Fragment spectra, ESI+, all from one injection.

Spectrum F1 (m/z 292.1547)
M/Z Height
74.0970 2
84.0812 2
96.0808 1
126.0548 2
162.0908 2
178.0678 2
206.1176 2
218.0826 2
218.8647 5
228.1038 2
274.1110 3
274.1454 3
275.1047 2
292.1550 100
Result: Best ion formula, uncertain: C16H22NO4+. This scan alone may not settle the call. Retention 1.0 min.

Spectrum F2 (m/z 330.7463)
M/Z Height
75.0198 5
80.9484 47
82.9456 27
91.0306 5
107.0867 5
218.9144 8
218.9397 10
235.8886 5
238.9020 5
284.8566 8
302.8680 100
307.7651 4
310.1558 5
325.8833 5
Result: Reads as inorganic or metal-containing ion. Retention 0.7 min.

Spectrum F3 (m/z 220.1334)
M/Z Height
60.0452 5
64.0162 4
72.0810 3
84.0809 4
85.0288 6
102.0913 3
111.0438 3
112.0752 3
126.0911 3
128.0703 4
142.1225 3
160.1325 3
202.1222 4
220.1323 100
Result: Small ions: 102.0913 C5H12NO+, 85.0288 C4H5O2+, 84.0809 C5H10N+, 72.0810 C4H10N+. Commonly read as 84.0809 (lysine or pipecolate immonium), though other structures fit. No confident formula. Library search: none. Retention 0.8 min.

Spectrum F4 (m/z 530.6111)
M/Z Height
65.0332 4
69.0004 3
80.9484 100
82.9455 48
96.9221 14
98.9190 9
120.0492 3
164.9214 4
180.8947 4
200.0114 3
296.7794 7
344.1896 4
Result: Reads as inorganic or metal-containing ion. Retention 0.7 min.

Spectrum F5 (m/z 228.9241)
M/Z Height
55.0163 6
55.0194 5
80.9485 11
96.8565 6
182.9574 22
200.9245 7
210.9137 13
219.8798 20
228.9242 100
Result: Reads as inorganic or metal-containing ion. Retention 0.7 min.

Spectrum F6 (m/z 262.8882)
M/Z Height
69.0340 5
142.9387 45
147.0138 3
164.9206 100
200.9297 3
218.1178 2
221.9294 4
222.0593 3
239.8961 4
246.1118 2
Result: Reads as inorganic or metal-containing ion. Retention 0.8 min.

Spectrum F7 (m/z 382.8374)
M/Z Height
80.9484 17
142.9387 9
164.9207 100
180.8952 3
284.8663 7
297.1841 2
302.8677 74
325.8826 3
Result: Reads as inorganic or metal-containing ion. Retention 0.8 min.

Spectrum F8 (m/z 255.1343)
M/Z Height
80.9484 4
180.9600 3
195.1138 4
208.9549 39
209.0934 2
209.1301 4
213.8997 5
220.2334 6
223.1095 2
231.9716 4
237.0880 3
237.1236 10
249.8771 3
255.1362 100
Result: Precursor loses H2O to 237.1236, CH2O2 to 209.1301, C2H4O2 to 195.1138. No confident formula. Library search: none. Retention 0.9 min.

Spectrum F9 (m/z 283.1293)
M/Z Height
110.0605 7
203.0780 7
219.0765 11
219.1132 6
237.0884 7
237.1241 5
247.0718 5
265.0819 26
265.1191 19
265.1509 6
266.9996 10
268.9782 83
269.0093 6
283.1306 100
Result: Best ion formula, uncertain: C13H19N2O5+. This ion alone may not settle the call. Retention 0.9 min.

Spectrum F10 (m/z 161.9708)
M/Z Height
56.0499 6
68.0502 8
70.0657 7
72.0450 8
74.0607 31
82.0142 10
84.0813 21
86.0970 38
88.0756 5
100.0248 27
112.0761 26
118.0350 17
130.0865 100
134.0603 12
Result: No confident formula. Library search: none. Retention 0.8 min.

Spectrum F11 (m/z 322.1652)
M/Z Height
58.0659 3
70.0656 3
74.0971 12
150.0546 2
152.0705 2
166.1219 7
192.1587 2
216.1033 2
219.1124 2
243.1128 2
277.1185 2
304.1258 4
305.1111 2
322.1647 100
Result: Best ion formula, uncertain: C17H24NO5+. This scan alone may not settle the call. Retention 0.9 min.
Fragment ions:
  m/z 322.1647 precursor
  m/z 216.1033 C13H14NO2+
  m/z 152.0705 C8H10NO2+
  m/z 150.0546 C8H8NO2+
  m/z 74.0971 C4H12N+
  m/z 70.0656 C4H8N+
  m/z 58.0659 C3H8N+

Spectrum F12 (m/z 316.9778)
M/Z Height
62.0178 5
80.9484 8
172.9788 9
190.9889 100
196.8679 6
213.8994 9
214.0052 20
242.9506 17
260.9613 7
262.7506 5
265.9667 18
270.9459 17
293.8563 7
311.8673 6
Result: Reads as inorganic or metal-containing ion. Retention 0.8 min.

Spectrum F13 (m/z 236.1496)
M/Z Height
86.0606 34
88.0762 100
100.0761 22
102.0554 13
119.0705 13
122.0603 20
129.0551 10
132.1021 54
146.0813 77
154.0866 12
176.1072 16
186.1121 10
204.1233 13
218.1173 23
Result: Best ion formula, uncertain: C10H22NO5+. Retention 0.9 min.
Fragment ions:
  m/z 204.1233 C9H18NO4+ loss of CH4O
  m/z 186.1121 C9H16NO3+ loss of CH6O2
  m/z 154.0866 C8H12NO2+ loss of C2H10O3
  m/z 146.0813 C6H12NO3+ loss of C4H10O2
  m/z 132.1021 C6H14NO2+
  m/z 129.0551 C6H9O3+
  m/z 122.0603 C7H8NO+
  m/z 119.0705 C5H11O3+
  m/z 102.0554 C4H8NO2+
  m/z 100.0761 C5H10NO+
  m/z 88.0762 C4H10NO+
  m/z 86.0606 C4H8NO+

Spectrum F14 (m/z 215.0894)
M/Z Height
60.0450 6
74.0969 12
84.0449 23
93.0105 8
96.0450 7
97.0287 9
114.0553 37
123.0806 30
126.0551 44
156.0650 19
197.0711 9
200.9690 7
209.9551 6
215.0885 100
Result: Small ions: 96.0450 C5H6NO+, 84.0449 C4H6NO+, 60.0450 C2H6NO+. Commonly read as 84.0449 (glutamate or glutamine fragment), though other structures fit. No confident formula. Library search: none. Retention 1.0 min.

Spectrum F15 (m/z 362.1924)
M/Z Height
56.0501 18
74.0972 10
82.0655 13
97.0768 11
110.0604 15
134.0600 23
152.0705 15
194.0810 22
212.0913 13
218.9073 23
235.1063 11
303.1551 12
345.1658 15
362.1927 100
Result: C15H28N3O7+; most likely C15H27N3O7 as [M+H]+. No structure assigned. This scan alone may not settle the call. Retention 0.8 min.
Fragment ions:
  m/z 362.1927 precursor
  m/z 345.1658 C15H25N2O7+ loss of NH3
  m/z 303.1551 C13H23N2O6+ loss of C2H5NO
  m/z 194.0810 C10H12NO3+
  m/z 152.0705 C8H10NO2+
  m/z 134.0600 C8H8NO+
  m/z 110.0604 C6H8NO+
  m/z 97.0768 C5H9N2+
  m/z 82.0655 C5H8N+
  m/z 74.0972 C4H12N+
  m/z 56.0501 C3H6N+

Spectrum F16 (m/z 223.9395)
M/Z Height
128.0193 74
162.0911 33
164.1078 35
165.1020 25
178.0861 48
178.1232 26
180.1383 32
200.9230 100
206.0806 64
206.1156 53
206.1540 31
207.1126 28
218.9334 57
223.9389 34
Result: No confident formula. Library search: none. Retention 0.8 min.

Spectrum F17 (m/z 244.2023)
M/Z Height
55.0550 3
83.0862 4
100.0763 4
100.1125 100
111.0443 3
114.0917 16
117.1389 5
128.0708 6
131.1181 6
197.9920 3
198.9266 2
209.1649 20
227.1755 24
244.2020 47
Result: [M+H]+ of C12H25N3O2; best candidate, uncertain: N'-(6-aminohexyl)hexanediamide, NCCCCCCNC(=O)CCCCC(N)=O. Retention 0.9 min.
Fragment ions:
  m/z 244.2020 precursor
  m/z 227.1755 C12H23N2O2+ loss of NH3
  m/z 209.1649 C12H21N2O+ loss of H2O + NH3
  m/z 131.1181 C6H15N2O+
  m/z 128.0708 C6H10NO2+
  m/z 117.1389 C6H17N2+
  m/z 114.0917 C6H12NO+
  m/z 100.1125 C6H14N+
  m/z 83.0862 C6H11+
Ranked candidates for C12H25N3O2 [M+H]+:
  0.51 N'-(6-aminohexyl)hexanediamide, NCCCCCCNC(=O)CCCCC(N)=O
  0.49 something else

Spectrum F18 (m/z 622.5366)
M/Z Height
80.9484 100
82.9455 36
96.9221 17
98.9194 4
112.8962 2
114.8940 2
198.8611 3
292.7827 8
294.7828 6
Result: Reads as inorganic or metal-containing ion. Retention 0.7 min.

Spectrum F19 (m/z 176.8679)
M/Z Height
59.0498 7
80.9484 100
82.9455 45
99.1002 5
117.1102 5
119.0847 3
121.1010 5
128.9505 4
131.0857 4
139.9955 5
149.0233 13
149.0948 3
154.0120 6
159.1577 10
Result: Reads as inorganic or metal-containing ion. Retention 0.7 min.

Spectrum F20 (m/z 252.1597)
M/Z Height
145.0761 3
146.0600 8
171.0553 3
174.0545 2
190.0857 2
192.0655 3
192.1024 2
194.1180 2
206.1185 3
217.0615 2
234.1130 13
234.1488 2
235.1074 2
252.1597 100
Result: Composition C14H22NO3+; not identified further. This scan alone may not settle the call. Retention 1.0 min.

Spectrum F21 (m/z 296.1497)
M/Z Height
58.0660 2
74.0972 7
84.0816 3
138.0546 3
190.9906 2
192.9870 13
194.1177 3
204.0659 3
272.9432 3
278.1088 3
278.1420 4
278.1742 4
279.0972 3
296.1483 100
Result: No confident formula. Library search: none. Retention 0.9 min.

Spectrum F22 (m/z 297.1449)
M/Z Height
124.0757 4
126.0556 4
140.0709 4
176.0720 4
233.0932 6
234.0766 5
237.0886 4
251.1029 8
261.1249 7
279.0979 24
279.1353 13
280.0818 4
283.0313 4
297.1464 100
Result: C14H21N2O5+; most likely C14H20N2O5 as [M+H]+. No structure assigned. This scan alone may not settle the call. Retention 1.0 min.
Fragment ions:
  m/z 297.1464 precursor
  m/z 279.1353 C14H19N2O4+ loss of H2O
  m/z 261.1249 C14H17N2O3+ loss of 2 H2O
  m/z 251.1029 C12H15N2O4+ loss of C2H6O
  m/z 237.0886 C11H13N2O4+ loss of C3H8O
  m/z 234.0766 C12H12NO4+ loss of C2H9NO
  m/z 233.0932 C12H13N2O3+ loss of C2H8O2
  m/z 176.0720 C10H10NO2+
  m/z 140.0709 C7H10NO2+
  m/z 126.0556 C6H8NO2+
  m/z 124.0757 C7H10NO+

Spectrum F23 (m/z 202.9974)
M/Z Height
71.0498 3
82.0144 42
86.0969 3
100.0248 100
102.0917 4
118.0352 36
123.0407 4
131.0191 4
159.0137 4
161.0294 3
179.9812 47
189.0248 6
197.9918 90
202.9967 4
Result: Reads as magnesium adduct ion (MgC4H7N2O4S+). Retention 0.8 min.

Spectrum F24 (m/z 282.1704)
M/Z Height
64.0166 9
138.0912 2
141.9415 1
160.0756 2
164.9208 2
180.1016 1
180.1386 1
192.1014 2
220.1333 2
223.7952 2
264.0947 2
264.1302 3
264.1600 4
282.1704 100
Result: Best ion formula, uncertain: C15H24NO4+. Retention 0.9 min.
Fragment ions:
  m/z 282.1704 precursor
  m/z 264.1600 C15H22NO3+ loss of H2O
  m/z 220.1333 C13H18NO2+ loss of C2H6O2
  m/z 180.1386 C11H18NO+
  m/z 180.1016 C10H14NO2+
  m/z 138.0912 C8H12NO+
Ranked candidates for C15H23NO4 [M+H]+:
  0.15 ethyl 4-[bis(2-hydroxypropyl)amino]benzoate, CCOC(=O)c1ccc(N(CC(C)O)CC(C)O)cc1
  0.85 something else

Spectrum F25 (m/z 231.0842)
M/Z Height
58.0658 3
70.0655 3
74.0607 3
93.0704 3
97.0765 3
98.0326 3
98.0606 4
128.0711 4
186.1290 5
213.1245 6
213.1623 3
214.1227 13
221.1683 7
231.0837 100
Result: Small ions: 128.0711 C6H10NO2+, 98.0606 C5H8NO+, 97.0765 C5H9N2+, 93.0704 C7H9+, 74.0607 C3H8NO+, 70.0655 C4H8N+, 58.0658 C3H8N+. Commonly read as 70.0655 (proline immonium), though other structures fit. No confident formula. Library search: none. Retention 0.8 min.

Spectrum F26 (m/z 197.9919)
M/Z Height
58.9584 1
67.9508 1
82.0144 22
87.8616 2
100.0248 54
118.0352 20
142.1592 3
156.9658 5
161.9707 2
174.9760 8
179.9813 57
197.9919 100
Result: Precursor loses H2O to 179.9813, SO3 to 118.0352. No confident formula. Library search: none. Retention 0.8 min.

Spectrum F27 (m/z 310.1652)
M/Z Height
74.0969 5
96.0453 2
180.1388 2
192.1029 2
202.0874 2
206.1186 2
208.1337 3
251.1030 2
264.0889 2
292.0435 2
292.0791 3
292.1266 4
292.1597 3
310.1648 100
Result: Best ion formula, uncertain: C16H24NO5+. This ion alone may not settle the call. Retention 1.0 min.

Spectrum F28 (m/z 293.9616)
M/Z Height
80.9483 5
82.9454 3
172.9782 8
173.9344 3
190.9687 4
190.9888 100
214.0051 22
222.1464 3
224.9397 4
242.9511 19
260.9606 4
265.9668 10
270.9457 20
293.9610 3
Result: Reads as inorganic or metal-containing ion. Retention 0.8 min.

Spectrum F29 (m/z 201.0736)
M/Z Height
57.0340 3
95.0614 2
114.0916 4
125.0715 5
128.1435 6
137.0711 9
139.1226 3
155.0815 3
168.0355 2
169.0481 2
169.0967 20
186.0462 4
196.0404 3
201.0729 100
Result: Precursor loses CH4O to 169.0481. Small ions: 155.0815 C7H11N2O2+, 137.0711 C7H9N2O+, 125.0715 C6H9N2O+, 57.0340 C3H5O+. No confident formula. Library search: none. Retention 0.8 min.

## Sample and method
Source given for the study: environmental samples
Instrument: Q Exactive HF
Preparation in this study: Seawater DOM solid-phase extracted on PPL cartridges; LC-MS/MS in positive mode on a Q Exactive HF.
Material: seawater dissolved organic matter
Method: LC-MS/MS positive mode, Q Exactive HF
Extract: PPL solid-phase extraction
Setting: incubation experiment E3
Study: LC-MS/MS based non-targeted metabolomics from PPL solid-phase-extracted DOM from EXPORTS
